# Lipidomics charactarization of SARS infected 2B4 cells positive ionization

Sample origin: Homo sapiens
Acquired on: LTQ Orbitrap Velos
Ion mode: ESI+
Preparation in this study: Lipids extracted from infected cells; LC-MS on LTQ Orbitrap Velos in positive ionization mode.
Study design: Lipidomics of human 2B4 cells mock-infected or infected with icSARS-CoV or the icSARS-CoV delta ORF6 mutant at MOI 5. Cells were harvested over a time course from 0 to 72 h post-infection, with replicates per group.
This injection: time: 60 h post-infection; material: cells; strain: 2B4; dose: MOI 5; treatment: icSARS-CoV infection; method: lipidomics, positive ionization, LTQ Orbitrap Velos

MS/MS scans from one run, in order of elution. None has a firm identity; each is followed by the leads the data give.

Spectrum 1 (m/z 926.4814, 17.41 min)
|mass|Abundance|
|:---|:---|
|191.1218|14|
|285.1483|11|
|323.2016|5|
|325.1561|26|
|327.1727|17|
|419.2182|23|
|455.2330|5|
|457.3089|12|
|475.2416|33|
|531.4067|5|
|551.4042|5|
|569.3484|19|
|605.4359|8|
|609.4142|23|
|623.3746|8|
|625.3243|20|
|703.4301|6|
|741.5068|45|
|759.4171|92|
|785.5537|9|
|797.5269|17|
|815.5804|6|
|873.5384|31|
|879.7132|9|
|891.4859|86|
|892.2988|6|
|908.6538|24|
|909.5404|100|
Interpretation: The ion is C57H68NO10+. A better scan would help confirm this.

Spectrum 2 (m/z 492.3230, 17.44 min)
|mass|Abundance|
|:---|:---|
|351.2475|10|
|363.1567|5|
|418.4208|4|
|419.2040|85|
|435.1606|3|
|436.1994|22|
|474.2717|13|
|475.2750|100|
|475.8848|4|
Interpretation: Ion formula probably C28H47NO4P+. A better scan would help confirm this. Much of the strong signal is not assigned to this ion.

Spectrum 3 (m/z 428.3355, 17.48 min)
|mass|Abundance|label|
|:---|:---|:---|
|95.0855|16|C7H11+|
|97.1008|10|C7H13+|
|98.9841|26||
|103.0757|14|C5H11O2+|
|105.9076|9||
|111.0443|12|C6H7O2+|
|121.0646|69|C8H9O+|
|133.0642|9|C9H9O+|
|133.0855|38||
|137.1334|9||
|141.0906|11|C8H13O2+|
|165.0907|63|C10H13O2+|
|204.0281|8||
|209.1171|19|C12H17O3+|
|226.2517|14|C15H32N+|
|244.2622|16|C15H34NO+|
|270.2768|20||
|270.8806|9||
|271.1536|100|C14H23O5+|
|288.2904|17|C17H38NO2+|
|309.2797|27|C20H37O2+|
|311.2918|20||
|372.1908|9||
|385.1729|16||
|390.2696|49||
|392.2634|12||
|410.2771|12||
Interpretation: C24H46NO5+; most likely C24H42O5 as [M+NH4]+. No structure assigned. A better scan would help confirm this. Confidence 0.77.

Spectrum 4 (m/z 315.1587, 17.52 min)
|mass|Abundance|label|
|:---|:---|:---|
|95.0857|1|C7H11+|
|104.0706|1||
|106.0863|1||
|111.0805|1|C7H11O+|
|118.0864|1||
|121.0647|1|C8H9O+|
|123.0807|1|C8H11O+|
|139.0755|2|C8H11O2+|
|177.0912|4|C11H13O2+|
|187.1116|1|C13H15O+|
|231.1016|1|C14H15O3+ loss of C5H8O|
|233.1511|4||
|245.1508|3||
|254.2835|1||
|259.0641|1||
|259.0964|6|C15H15O4+ loss of C4H8|
|259.1703|1||
|279.1487|1||
|287.1642|3|C18H23O3+ loss of CO|
|296.2952|1||
|315.1590|100|precursor|
Interpretation: Ion formula probably C19H23O4+. A better scan would help confirm this. Confidence 0.82.

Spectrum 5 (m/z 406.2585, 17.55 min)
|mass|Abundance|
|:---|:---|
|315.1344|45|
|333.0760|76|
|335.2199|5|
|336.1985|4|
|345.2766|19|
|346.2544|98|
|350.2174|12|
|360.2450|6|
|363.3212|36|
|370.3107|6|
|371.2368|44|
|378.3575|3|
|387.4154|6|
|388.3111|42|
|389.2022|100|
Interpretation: Ion formula probably C23H36NO5+. A better scan would help confirm this. Much of the strong signal is not assigned to this ion.

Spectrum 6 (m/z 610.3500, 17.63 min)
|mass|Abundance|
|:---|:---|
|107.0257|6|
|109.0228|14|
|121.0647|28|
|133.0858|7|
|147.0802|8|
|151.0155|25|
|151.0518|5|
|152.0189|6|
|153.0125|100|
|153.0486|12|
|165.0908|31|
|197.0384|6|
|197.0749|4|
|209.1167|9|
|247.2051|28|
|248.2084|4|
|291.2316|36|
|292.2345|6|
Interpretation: Small ions: 133.0858 C6H13O3+, 121.0647 C8H9O+.

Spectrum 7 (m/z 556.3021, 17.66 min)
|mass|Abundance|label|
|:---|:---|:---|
|91.0542|84|C7H7+|
|93.0699|73|C7H9+|
|95.0855|50|C7H11+|
|103.0389|48|C4H7O3+|
|105.0698|70|C8H9+|
|107.0855|41|C8H11+|
|109.1009|19|C8H13+|
|117.0696|43|C9H9+|
|119.0854|80|C9H11+|
|121.1013|21|C9H13+|
|129.0699|22|C10H9+|
|131.0854|63|C10H11+|
|133.1009|39|C10H13+|
|135.1165|14|C10H15+|
|143.0854|25|C11H11+|
|145.1011|39|C11H13+|
|147.1169|25|C11H15+|
|157.0490|13|C7H9O4+|
|157.1012|16|C12H13+|
|159.1167|24|C12H15+|
|171.1165|16|C13H15+|
|173.1324|13|C13H17+|
|185.1327|10|C14H17+|
|203.1787|12|C15H23+|
|270.2789|12|C17H36NO+|
|356.2956|18|C24H38NO+|
|374.2144|16||
|415.2830|100|C26H39O4+|
Interpretation: Ion formula probably C28H47NO8P+.

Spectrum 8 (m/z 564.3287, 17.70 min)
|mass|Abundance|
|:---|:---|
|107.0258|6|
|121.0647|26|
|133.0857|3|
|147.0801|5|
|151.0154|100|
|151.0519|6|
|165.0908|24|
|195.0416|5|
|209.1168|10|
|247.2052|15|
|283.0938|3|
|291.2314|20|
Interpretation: Formula candidates: C27H51NO9P+ (100% of fragment height). If right, neutral C27H50NO9P, [M+H]+. Under C27H51NO9P+: main product ions: 291.2314 C19H31O2+, 247.2052 C17H27O+, 209.1168 C12H17O3+, 195.0416 C6H12O5P+, 165.0908 C10H13O2+, 151.0519 C5H12O3P+, 151.0154 C4H8O4P+, 147.0801 C10H11O+, 121.0647 C8H9O+.

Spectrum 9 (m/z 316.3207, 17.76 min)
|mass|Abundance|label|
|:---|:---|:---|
|102.0915|3|C5H12NO+|
|106.0864|13|C4H12NO2+|
|107.0896|1||
|298.3109|3|C19H40NO+ loss of H2O|
|299.3143|1||
|316.3212|100|precursor|
Interpretation: Tentatively 2-[2-hydroxyethyl(pentadecyl)amino]ethanol, CCCCCCCCCCCCCCCN(CCO)CCO or a related isomer (C19H41NO2, [M+H]+). Confidence 0.55.
Chance of each structure: 2-[2-hydroxyethyl(pentadecyl)amino]ethanol, CCCCCCCCCCCCCCCN(CCO)CCO as [M+H]+: 0.55; Methyl stearate, CCCCCCCCCCCCCCCCCC(=O)OC as [M+NH4]+: 0.16; FA 19:0, CCCCCCCCCCCCCCCCCCC(=O)O as [M+NH4]+: 0.05; other: 0.24

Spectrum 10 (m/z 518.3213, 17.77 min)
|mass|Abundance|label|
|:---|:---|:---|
|103.0390|4|C4H7O3+|
|104.1069|55|C5H14NO+|
|146.9816|11|C2H5NaO4P+|
|313.2733|8|C19H37O3+|
|459.2473|100|C21H41NaO7P+ loss of C3H9N|
|518.3210|6|precursor|
Interpretation: Likely the lipid LPC 16:0 (C24H50NO7P, [M+Na]+). Confidence 0.73.

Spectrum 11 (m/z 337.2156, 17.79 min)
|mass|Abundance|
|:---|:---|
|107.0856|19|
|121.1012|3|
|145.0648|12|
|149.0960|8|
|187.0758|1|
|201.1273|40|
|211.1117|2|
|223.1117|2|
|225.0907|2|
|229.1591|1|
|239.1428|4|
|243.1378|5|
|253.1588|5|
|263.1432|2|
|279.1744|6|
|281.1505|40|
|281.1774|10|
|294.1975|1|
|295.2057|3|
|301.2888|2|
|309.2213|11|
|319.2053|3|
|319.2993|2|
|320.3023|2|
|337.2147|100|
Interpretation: Losses from the precursor: CO to 309.2213. Small ions: 149.0960 C10H13O+, 121.1012 C9H13+, 107.0856 C8H11+.

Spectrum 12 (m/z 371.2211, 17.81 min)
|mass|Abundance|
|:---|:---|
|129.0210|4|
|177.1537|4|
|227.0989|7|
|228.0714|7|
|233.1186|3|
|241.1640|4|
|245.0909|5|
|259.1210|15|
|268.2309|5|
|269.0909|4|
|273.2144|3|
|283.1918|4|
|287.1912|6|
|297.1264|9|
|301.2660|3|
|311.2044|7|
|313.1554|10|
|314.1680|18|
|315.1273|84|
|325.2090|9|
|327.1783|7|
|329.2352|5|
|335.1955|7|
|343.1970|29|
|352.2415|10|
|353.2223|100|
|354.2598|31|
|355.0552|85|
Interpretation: Ion formula probably C23H31O4+. A better scan would help confirm this. Much of the strong signal is not assigned to this ion.

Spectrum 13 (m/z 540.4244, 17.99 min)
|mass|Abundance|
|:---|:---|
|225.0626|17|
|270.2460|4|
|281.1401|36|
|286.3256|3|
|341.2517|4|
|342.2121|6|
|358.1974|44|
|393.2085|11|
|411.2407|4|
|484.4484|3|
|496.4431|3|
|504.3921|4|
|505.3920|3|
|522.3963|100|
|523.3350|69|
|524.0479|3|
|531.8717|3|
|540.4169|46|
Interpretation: The ion is C31H58NO6+. A better scan would help confirm this.

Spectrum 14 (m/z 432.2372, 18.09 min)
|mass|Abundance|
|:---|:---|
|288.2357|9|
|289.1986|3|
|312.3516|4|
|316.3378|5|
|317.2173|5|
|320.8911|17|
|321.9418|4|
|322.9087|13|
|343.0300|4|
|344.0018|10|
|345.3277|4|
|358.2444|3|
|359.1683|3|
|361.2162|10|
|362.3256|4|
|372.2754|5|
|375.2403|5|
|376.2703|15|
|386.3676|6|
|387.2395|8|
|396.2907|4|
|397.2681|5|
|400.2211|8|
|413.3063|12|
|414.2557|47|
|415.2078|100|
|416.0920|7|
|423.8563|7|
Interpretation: Ion formula probably C24H34NO6+. A better scan would help confirm this.

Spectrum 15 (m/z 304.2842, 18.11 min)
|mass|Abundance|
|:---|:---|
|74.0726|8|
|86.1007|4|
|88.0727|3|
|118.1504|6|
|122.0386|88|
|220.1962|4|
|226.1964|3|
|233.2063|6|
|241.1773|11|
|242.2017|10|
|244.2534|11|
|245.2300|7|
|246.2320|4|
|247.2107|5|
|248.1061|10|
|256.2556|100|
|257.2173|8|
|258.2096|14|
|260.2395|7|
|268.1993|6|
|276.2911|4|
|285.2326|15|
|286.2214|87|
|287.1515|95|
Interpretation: Ion formula probably C17H38NO3+. A better scan would help confirm this. Much of the strong signal is not assigned to this ion.

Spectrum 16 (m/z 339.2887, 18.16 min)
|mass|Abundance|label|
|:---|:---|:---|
|93.0699|5|C7H9+|
|95.0856|17|C7H11+|
|97.0648|2|C6H9O+|
|97.1012|13|C7H13+|
|107.0855|6|C8H11+|
|109.1011|12|C8H13+|
|111.0804|3|C7H11O+|
|111.1168|6|C8H15+|
|121.1012|15|C9H13+|
|123.1167|5|C9H15+|
|125.0960|2|C8H13O+|
|135.1167|16|C10H15+|
|137.1325|2|C10H17+|
|139.1116|3|C9H15O+|
|149.1323|8|C11H17+|
|151.1481|2|C11H19+|
|153.1273|3|C10H17O+|
|163.1479|4|C12H19+|
|165.1637|2|C12H21+|
|167.1427|1||
|177.1637|2|C13H21+|
|191.1791|1|C14H23+|
|219.1742|33||
|247.2417|5|C18H31+ loss of C3H8O3|
|265.2523|6|C18H33O+ loss of C3H6O2|
|282.1567|1||
|283.1694|3||
|339.2891|100|precursor|
Interpretation: The ion is C21H39O3+. Confidence 1.00.

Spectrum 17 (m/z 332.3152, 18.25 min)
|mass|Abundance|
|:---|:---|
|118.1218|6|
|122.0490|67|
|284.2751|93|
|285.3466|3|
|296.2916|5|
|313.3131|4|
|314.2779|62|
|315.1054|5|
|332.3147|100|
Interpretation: Ion formula probably C19H42NO3+. A better scan would help confirm this. Much of the strong signal is not assigned to this ion.

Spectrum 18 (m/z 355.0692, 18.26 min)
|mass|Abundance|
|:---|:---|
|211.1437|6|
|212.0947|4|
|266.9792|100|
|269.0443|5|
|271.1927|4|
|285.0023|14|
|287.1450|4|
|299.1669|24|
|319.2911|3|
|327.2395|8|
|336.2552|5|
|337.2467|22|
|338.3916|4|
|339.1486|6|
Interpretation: Reads as siloxane background ion. A better scan would help confirm this. Confidence 0.93.

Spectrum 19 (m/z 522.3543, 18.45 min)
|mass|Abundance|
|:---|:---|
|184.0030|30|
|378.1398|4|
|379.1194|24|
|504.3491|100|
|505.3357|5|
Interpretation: The ion is C26H53NO7P+. A better scan would help confirm this.
